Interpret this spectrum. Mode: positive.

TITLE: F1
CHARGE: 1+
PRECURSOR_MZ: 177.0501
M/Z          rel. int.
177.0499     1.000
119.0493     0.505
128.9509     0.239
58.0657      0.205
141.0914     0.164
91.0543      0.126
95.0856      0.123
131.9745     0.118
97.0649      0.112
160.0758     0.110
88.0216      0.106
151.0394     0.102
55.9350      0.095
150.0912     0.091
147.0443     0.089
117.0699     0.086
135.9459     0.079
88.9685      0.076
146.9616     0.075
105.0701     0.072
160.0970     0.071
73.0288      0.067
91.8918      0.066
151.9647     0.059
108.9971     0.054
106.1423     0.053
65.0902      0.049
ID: Low-mass fragments fit 117.0699 C9H9+, 91.0543 C7H7+, 73.0288 C3H5O2+. Possible markers: 91.0543 (benzyl or tropylium). Formula: undetermined. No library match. Retention time: 2.2 min.

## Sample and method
Species: Homo sapiens
Mass spectrometer: Q Exactive
Study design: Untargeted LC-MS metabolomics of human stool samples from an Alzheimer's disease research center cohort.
Run details: material: stool
Data set: U19 Stanford ADRC Samples
